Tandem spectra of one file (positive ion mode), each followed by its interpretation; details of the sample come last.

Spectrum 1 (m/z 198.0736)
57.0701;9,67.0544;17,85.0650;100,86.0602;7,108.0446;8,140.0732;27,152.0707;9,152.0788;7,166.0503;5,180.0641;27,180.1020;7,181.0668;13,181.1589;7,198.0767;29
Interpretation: Best ion formula, uncertain: C9H12NO4+. Eluted at 10.2 min.
Assigned peaks: 57.0701 C4H9+ loss of C5H3NO4; 67.0544 C5H7+ loss of C4H5NO4; 85.0650 C5H9O+ loss of C4H3NO3; 86.0602 C4H8NO+ loss of C5H4O3; 108.0446 C6H6NO+ loss of C3H6O3; 152.0707 C8H10NO2+ loss of CH2O2; 166.0503 C8H8NO3+ loss of CH4O; 198.0767 precursor

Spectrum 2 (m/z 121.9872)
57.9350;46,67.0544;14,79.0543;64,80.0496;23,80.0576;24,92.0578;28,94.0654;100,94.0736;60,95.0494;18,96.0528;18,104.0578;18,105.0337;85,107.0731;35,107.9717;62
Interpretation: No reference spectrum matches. Formula: undetermined. Eluted at 10.2 min.

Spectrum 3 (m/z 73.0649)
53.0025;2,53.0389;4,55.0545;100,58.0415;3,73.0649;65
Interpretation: Likely formula C4H8O ([M+H]+, ion C4H9O+). Likely class: Organooxygen compounds. Eluted at 10.1 min.
Candidates for C4H8O [M+H]+, with the chance of each: 0.47 Butanone, CCC(C)=O; 0.11 2-methylpropanal, CC(C)C=O; 0.42 other
Assigned peaks: 55.0545 C4H7+ loss of H2O; 73.0649 precursor

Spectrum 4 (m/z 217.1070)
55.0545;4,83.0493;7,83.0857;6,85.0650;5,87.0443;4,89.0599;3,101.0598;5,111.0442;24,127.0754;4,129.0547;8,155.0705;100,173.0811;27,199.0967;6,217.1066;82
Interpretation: Tentatively Lactone G (AA-DEG), O=C1CCCCC(=O)OCCOCCO1 or a related isomer (C10H16O5, [M+H]+). Eluted at 10.2 min.
Candidates for C10H16O5 [M+H]+, with the chance of each: 0.46 Lactone G (AA-DEG), O=C1CCCCC(=O)OCCOCCO1; 0.54 other
Assigned peaks: 55.0545 C4H7+ loss of C6H10O5; 83.0493 C5H7O+ loss of C5H10O4; 83.0857 C6H11+ loss of C4H6O5; 85.0650 C5H9O+ loss of C5H8O4; 101.0598 C5H9O2+ loss of C5H8O3; 111.0442 C6H7O2+ loss of C4H10O3; 127.0754 C7H11O2+ loss of C3H6O3; 129.0547 C6H9O3+ loss of C4H8O2; 155.0705 C8H11O3+ loss of C2H6O2; 173.0811 C8H13O4+ loss of C2H4O; 199.0967 C10H15O4+ loss of H2O; 217.1066 precursor

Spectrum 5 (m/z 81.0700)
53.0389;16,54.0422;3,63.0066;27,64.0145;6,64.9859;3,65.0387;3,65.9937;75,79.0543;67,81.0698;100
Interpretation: The ion is C6H9+. Possibly formed in the source. Eluted at 10.3 min.

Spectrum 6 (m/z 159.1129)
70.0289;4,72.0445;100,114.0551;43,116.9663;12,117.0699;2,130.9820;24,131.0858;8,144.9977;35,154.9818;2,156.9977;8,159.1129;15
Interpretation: Tentatively N,N-dimethylmorpholine-4-carboxamide, CN(C)C(=O)N1CCOCC1 (C7H14N2O2, [M+H]+). Eluted at 10.2 min.
Candidates for C7H14N2O2 [M+H]+, with the chance of each: 0.53 N,N-dimethylmorpholine-4-carboxamide, CN(C)C(=O)N1CCOCC1; 0.47 other
Assigned peaks: 72.0445 C3H6NO+ loss of C4H9NO; 114.0551 C5H8NO2+ loss of C2H7N; 159.1129 precursor

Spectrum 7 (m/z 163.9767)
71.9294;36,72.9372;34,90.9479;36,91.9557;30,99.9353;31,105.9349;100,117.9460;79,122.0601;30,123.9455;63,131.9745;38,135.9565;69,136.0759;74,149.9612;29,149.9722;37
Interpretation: Reads as inorganic or metal-containing ion. Eluted at 10.1 min.

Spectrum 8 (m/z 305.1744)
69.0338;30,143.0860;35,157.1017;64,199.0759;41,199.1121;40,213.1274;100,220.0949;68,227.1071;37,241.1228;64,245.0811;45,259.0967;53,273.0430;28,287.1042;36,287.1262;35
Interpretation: Likely formula C18H24O4 ([M+H]+, ion C18H25O4+). This scan alone may not settle the call. Eluted at 10.1 min.
Assigned peaks: 69.0338 C4H5O+; 143.0860 C11H11+ loss of C7H14O4; 157.1017 C12H13+ loss of C6H12O4; 199.1121 C14H15O+ loss of C4H10O3; 213.1274 C15H17O+ loss of C3H8O3; 227.1071 C15H15O2+ loss of C3H10O2; 241.1228 C16H17O2+ loss of C2H8O2

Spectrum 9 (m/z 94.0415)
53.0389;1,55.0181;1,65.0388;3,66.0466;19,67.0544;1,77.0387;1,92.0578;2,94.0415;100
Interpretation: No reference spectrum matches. Formula: undetermined. Mass differences fit CO to 66.0466. By mass alone: 65.0388 C5H5+, 53.0389 C4H5+. Eluted at 10.2 min.

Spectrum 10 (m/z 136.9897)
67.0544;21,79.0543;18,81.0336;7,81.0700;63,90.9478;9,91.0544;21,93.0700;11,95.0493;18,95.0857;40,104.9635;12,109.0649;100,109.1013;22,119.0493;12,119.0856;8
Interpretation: Probably not a sample metabolite as such: iron adduct ion, FeC2H9O3+. This scan alone may not settle the call. Eluted at 10.2 min.

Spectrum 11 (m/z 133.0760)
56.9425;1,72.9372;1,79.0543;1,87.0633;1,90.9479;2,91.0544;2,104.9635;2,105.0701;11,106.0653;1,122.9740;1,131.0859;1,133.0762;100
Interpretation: The ion is C8H9N2+. Eluted at 10.2 min.

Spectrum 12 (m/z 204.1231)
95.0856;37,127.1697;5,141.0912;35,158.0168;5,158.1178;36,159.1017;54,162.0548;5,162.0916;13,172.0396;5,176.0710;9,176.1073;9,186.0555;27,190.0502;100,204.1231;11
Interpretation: Best ion formula, uncertain: C9H18NO4+. Eluted at 10.2 min.
Assigned peaks: 95.0856 C7H11+ loss of C2H7NO4; 141.0912 C8H13O2+ loss of CH5NO2; 158.1178 C8H16NO2+ loss of CH2O2; 159.1017 C8H15O3+ loss of CH3NO; 204.1231 precursor

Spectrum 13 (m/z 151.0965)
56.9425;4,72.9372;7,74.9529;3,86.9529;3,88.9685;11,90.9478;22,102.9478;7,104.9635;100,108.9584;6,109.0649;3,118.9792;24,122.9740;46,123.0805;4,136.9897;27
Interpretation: Likely formula C6H14O4 ([M+H]+, ion C6H15O4+). Some main peaks are unassigned, so the spectrum may be mixed. Eluted at 10.2 min.

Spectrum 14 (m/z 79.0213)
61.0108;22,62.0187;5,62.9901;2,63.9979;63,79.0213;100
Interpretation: [M+H]+ of C2H6OS: Dimethyl sulfoxide, C[S+](C)[O-]. Eluted at 10.2 min.
Candidates for C2H6OS [M+H]+, with the chance of each: 0.90 Dimethyl sulfoxide, C[S+](C)[O-]; 0.10 other
Assigned peaks: 61.0108 C2H5S+ loss of H2O; 79.0213 precursor

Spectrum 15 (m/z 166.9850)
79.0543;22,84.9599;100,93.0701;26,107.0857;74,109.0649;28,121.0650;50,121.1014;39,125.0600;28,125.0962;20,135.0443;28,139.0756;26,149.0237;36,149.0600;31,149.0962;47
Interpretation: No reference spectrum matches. Formula: undetermined. Eluted at 10.2 min.

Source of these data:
Instrument: Q Exactive HF
Sample: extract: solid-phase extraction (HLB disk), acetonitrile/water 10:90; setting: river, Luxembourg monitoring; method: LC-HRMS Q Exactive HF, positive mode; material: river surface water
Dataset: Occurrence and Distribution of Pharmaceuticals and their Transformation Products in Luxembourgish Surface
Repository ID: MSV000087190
